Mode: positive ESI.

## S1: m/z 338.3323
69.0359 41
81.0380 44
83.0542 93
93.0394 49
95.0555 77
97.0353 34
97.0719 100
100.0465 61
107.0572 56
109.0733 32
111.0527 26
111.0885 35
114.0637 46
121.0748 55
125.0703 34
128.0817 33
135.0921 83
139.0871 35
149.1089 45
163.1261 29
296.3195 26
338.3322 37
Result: By mass alone: 135.0921 C8H11N2+, 128.0817 C5H10N3O+. Elutes at 408 s.

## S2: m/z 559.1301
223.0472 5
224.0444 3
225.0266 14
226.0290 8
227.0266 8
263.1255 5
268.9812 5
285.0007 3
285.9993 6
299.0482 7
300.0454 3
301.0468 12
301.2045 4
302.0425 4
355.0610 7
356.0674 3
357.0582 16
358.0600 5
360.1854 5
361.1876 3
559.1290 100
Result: Ion formula probably C26H25ClN6NaO3S+. A better scan would help confirm this. Elutes at 373 s.
Ranked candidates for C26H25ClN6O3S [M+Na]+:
N#CCCN(C1CCCC1)S(=O)(=O)c1ccc(Nc2ncc3c(n2)-c2ccc(Cl)cc2NC(=O)C3)cc1 (0.08)
[C-]#[N+]CCN(C1CCCC1)S(=O)(=O)c1ccc(Nc2ncc3c(n2)-c2ccc(Cl)cc2NC(=O)C3)cc1 (0.03)
something else (0.89)
Peaks:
559.1290 = C26H25ClN6NaO3S+ (precursor)
285.9993 = C11H6ClN3NaO3+
224.0444 = C9H12ClNNaO2+

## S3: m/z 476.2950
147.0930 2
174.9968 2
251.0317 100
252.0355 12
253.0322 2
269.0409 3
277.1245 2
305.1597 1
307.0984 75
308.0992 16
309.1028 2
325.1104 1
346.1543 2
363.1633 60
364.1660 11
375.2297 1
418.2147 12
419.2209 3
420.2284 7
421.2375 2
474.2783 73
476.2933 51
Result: Ranked ion formulas (unconfirmed): C26H42N3O3S+ 0.08. Elutes at 353 s.

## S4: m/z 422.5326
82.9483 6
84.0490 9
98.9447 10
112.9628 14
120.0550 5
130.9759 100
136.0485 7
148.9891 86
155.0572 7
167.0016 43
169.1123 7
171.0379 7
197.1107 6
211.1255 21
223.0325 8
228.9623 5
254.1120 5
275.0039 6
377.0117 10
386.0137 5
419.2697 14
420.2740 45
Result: Likely inorganic or metal-containing ion. Elutes at 290 s.

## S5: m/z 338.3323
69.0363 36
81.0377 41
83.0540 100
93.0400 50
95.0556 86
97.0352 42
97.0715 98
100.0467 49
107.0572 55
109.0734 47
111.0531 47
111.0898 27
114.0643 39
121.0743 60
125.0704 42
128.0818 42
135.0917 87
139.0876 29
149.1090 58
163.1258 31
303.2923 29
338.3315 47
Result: By mass alone: 135.0917 C8H11N2+, 128.0818 C5H10N3O+. Elutes at 407 s.

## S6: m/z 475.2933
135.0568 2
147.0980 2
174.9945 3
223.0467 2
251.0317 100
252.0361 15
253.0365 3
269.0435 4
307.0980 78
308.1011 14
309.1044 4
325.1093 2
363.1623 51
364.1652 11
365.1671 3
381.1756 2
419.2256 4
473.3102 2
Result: Ion formula probably C26H35N8O+. Another ion of the same compound would help confirm this. Much of the strong signal is not assigned to this ion. Elutes at 344 s.

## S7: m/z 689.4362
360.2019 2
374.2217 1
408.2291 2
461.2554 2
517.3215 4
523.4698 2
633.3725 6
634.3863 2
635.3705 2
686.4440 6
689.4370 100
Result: Ion formula probably C34H67NaO10P+. A better scan would help confirm this. Elutes at 380 s.

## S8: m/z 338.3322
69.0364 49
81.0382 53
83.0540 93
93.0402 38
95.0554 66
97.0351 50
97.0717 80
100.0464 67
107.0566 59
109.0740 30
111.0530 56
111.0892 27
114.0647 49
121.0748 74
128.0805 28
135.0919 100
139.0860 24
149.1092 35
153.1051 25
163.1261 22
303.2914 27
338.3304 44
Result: By mass alone: 135.0919 C8H11N2+. Elutes at 411 s.

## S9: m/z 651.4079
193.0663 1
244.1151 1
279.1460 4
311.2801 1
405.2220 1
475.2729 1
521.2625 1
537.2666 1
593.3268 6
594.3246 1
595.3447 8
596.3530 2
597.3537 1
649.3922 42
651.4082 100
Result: Ion formula probably C34H60NaO10+. A better scan would help confirm this. Elutes at 399 s.

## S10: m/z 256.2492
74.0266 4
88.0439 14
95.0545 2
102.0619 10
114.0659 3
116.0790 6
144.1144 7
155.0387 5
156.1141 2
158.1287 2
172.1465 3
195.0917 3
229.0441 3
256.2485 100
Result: No confident match or formula. Elutes at 355 s.

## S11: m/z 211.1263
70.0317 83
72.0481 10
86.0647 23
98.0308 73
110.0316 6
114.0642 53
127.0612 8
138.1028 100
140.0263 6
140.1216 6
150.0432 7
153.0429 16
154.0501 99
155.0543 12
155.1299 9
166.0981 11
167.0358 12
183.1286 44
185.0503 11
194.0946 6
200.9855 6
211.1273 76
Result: Unknown. Elutes at 319 s.

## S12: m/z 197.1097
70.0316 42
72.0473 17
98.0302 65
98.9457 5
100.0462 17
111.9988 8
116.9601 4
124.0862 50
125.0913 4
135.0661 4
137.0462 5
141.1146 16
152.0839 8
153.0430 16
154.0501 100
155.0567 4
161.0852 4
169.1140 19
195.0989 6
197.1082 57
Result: Neutral losses: CO to 169.1140. Elutes at 301 s.

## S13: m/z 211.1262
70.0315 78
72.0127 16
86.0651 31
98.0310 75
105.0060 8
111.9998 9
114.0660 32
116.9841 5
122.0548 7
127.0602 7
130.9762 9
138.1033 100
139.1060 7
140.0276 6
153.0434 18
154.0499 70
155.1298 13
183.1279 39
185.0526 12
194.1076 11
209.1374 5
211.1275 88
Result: By mass alone: 114.0660 C4H8N3O+. Elutes at 283 s.

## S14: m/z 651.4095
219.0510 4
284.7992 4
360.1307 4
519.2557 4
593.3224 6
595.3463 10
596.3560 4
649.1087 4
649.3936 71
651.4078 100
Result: Ion formula probably C34H60NaO10+. Elutes at 401 s.

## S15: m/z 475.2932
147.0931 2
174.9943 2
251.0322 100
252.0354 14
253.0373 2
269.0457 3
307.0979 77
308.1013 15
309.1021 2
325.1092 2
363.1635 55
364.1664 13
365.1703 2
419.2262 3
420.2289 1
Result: Ion formula probably C26H35N8O+. Another ion of the same compound would help confirm this. Much of the strong signal is not assigned to this ion. Elutes at 341 s.

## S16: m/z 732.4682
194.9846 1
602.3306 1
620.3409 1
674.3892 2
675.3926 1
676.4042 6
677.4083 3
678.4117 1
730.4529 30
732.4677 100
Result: Ranked ion formulas (unconfirmed): C41H66NO10+ 0.20. Neutral losses: C4H8 to 676.4042. Elutes at 397 s.

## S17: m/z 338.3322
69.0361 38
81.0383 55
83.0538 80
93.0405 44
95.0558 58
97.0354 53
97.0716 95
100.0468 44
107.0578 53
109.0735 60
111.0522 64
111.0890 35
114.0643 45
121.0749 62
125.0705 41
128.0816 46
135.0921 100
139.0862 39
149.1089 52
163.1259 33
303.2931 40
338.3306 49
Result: By mass alone: 135.0921 C8H11N2+, 128.0816 C5H10N3O+, 125.0705 C6H9N2O+. Elutes at 410 s.

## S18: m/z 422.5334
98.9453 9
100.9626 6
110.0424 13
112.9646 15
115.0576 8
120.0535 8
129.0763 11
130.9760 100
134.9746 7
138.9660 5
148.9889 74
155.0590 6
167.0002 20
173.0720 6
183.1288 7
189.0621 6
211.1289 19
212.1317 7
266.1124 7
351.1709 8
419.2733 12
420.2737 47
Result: Likely inorganic or metal-containing ion. Elutes at 288 s.

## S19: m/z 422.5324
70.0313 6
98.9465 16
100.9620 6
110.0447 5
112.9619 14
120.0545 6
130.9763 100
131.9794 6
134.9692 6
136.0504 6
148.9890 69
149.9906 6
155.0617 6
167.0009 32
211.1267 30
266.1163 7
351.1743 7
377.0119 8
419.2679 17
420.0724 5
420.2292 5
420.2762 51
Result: Likely inorganic or metal-containing ion. Elutes at 288 s.

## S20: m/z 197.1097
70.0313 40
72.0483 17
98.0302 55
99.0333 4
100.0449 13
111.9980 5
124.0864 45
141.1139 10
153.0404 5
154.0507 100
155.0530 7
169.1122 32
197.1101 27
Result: Unknown. Elutes at 333 s.

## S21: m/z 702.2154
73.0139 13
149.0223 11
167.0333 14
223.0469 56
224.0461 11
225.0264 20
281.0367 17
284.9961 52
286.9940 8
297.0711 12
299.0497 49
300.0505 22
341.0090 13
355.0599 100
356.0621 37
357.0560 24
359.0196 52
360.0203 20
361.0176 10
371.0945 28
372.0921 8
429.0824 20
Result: Ranked ion formulas (unconfirmed): C32H36N3O15+ 0.30. Elutes at 415 s.

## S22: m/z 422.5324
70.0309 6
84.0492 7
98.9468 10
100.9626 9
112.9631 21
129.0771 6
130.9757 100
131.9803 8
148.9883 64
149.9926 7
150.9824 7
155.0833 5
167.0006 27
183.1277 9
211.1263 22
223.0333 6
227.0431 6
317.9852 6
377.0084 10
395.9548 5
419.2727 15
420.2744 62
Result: Likely inorganic or metal-containing ion. Elutes at 286 s.

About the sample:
Organism listed for the study: Skin microbe isolates
Instrument: impact HD
Setting: human skin isolate
Medium: TSB
Extract: SPE HLB, 100% MeOH elution
Material: culture extract of skin isolate
Project: Human Skin Microbiome Isolates
